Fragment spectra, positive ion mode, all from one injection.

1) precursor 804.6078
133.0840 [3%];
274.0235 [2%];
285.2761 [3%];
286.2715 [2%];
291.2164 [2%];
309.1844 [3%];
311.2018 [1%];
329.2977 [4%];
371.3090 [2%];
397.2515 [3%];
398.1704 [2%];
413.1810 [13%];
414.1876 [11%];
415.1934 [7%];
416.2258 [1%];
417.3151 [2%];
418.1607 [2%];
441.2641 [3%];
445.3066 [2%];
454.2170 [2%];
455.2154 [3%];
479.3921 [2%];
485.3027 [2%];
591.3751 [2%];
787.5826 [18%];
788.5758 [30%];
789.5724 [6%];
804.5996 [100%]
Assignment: Best ion formula, uncertain: C40H86NO14+. A better scan would help confirm this. Eluted at 29.8 min.

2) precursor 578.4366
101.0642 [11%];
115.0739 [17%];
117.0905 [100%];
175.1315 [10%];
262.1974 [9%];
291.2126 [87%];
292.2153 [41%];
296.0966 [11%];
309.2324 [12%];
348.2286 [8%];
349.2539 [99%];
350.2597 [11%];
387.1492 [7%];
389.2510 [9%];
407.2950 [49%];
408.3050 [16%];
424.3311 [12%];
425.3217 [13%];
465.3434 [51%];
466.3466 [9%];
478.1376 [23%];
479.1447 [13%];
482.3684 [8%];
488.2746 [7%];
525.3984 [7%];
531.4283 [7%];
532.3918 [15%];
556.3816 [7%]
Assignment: Mass differences fit C2H6O to 532.3918. Low-mass fragments fit 117.0905 C6H13O2+. No formula scored well. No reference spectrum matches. Eluted at 29.9 min.

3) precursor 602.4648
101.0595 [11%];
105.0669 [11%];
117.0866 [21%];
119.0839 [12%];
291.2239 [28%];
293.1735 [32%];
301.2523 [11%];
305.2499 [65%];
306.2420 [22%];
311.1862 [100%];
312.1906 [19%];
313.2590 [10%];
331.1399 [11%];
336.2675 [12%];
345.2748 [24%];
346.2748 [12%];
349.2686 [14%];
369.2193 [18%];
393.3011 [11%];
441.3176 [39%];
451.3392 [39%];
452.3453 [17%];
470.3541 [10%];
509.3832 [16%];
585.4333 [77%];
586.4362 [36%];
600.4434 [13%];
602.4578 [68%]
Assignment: Best ion formula, uncertain: C33H64NO8+. Eluted at 30.0 min.

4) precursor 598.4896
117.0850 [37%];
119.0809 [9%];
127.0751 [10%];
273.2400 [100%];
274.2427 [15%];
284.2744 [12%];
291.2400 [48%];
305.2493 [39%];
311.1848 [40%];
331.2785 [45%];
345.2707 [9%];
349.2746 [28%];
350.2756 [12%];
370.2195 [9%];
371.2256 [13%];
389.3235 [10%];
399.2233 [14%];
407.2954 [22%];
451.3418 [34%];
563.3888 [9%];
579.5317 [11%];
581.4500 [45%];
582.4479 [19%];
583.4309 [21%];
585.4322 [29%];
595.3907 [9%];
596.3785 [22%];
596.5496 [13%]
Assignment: Low-mass fragments fit 127.0751 C7H11O2+, 119.0809 C4H11N2O2+. No formula scored well. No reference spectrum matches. Eluted at 30.0 min.

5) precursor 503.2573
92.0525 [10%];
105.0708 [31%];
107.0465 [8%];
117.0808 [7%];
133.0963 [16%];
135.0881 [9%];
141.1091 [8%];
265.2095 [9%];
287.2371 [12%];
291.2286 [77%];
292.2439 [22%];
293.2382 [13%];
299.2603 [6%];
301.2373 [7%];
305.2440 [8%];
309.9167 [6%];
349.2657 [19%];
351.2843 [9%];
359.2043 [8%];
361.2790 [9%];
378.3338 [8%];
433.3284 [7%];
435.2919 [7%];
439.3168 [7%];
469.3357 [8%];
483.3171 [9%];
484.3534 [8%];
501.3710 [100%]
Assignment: Low-mass fragments fit 133.0963 C5H13N2O2+. No formula scored well. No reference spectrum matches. Eluted at 30.0 min.

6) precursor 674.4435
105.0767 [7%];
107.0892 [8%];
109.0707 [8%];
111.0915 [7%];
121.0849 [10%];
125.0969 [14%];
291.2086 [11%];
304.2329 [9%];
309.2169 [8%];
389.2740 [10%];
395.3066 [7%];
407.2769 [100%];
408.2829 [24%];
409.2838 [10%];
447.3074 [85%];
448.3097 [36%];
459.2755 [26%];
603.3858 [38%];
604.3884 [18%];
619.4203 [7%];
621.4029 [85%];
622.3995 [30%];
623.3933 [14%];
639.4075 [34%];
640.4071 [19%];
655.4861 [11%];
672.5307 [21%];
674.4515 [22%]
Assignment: Low-mass fragments fit 121.0849 C5H13O3+, 111.0915 C6H11N2+. No formula scored well. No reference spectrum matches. Eluted at 30.0 min.

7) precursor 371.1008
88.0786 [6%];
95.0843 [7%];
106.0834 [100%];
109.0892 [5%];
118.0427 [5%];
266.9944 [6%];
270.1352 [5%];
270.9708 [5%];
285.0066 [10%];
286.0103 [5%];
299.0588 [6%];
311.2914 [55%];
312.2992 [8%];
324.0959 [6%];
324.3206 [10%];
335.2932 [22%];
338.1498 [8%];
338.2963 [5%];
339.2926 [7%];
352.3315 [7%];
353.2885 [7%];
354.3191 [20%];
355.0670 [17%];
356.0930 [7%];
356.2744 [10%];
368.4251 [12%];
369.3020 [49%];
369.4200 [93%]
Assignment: Likely siloxane background ion. A better scan would help confirm this. Confidence 0.93. Eluted at 30.2 min.

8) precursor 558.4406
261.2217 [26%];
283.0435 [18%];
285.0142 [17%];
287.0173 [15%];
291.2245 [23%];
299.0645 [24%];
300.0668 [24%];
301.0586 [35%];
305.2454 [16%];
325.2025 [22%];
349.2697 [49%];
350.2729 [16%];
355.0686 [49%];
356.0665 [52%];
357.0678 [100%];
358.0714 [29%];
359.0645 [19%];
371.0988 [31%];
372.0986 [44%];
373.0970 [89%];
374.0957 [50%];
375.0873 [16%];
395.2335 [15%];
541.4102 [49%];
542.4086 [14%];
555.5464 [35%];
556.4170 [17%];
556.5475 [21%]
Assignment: Mass differences fit NH3 to 541.4102. No formula scored well. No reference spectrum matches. Eluted at 30.2 min.

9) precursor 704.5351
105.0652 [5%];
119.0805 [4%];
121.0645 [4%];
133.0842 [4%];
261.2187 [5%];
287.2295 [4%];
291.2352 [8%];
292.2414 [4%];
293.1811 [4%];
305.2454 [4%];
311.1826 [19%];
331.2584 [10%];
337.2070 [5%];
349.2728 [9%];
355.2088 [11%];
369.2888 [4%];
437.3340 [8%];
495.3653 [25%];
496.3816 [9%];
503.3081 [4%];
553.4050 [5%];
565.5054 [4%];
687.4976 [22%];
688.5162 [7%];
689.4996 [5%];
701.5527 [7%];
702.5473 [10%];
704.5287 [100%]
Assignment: Low-mass fragments fit 121.0645 C8H9O+, 119.0805 C4H11N2O2+, 105.0652 C3H9N2O2+. No formula scored well. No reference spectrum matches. Eluted at 30.7 min.

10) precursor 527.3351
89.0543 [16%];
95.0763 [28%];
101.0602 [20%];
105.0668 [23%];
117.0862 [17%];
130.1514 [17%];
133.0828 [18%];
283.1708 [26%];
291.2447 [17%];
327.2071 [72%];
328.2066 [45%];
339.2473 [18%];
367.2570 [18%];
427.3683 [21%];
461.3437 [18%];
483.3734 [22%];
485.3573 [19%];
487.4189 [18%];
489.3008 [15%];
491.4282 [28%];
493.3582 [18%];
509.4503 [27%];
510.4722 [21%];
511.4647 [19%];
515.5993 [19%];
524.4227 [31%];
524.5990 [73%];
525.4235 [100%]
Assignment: Best ion formula, uncertain: C30H48NaO6+. Some main peaks are unassigned, so the spectrum may be mixed. Eluted at 30.8 min.

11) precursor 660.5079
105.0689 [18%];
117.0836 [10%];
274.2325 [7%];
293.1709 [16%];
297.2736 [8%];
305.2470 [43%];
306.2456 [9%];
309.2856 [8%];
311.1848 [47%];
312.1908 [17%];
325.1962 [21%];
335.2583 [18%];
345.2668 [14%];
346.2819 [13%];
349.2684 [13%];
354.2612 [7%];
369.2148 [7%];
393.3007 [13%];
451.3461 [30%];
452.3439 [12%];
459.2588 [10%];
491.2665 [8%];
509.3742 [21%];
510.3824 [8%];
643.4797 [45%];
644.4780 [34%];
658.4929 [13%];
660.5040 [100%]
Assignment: Mass differences fit NH3 to 643.4797. Low-mass fragments fit 105.0689 C8H9+. No formula scored well. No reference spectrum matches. Eluted at 30.9 min.

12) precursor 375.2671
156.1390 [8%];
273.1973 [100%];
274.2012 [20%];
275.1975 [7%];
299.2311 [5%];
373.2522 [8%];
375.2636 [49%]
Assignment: Ranked ion formulas (unconfirmed): C20H40O4P+ 0.08. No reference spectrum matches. Eluted at 30.9 min.

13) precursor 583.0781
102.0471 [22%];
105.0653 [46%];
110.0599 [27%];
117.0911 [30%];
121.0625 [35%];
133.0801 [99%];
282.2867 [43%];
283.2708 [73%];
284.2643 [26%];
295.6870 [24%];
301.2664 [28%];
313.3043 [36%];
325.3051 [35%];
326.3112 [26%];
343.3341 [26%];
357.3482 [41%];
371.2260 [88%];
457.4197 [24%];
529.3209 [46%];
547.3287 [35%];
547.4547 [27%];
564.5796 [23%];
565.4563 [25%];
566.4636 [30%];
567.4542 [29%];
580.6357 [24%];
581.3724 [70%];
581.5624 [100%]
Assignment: Low-mass fragments fit 117.0911 C6H13O2+, 110.0599 C6H8NO+, 105.0653 C3H9N2O2+. No formula scored well. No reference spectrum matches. Eluted at 30.9 min.

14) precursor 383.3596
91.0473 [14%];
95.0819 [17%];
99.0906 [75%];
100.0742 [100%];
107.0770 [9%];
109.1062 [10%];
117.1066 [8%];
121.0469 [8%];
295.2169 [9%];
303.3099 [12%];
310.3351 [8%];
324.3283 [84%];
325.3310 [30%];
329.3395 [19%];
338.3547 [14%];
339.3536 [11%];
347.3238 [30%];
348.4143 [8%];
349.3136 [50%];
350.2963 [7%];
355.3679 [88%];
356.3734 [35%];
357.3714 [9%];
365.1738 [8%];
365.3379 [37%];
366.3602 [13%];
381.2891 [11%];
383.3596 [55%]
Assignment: Low-mass fragments fit 99.0906 C5H11N2+. No formula scored well. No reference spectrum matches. Eluted at 31.0 min.

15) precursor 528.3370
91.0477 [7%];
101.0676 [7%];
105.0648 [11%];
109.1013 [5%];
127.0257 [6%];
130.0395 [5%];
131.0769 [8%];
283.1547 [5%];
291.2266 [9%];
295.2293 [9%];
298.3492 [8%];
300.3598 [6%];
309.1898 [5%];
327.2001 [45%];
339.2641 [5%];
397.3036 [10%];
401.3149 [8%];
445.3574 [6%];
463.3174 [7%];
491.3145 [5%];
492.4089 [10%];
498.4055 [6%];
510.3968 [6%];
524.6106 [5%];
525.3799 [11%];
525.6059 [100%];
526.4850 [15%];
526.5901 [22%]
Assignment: Low-mass fragments fit 109.1013 C8H13+, 105.0648 C3H9N2O2+. No formula scored well. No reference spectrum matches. Eluted at 31.0 min.

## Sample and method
Organism or sample type: Microbacteriaceae
Acquired on: micrOTOF-Q II
Study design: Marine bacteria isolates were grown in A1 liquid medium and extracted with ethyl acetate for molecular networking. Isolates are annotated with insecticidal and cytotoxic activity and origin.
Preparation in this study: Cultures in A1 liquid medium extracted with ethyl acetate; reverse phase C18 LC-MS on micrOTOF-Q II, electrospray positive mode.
Material: bacterial culture extract
Extract: ethyl acetate
Method: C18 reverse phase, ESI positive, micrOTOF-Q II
Medium: A1 liquid medium
Insecticidal activity class: C
Setting: marine, Antarctica
Data set: Dataset Creation from GNPS Molcular Networking
Keywords: Marine, Bacteria
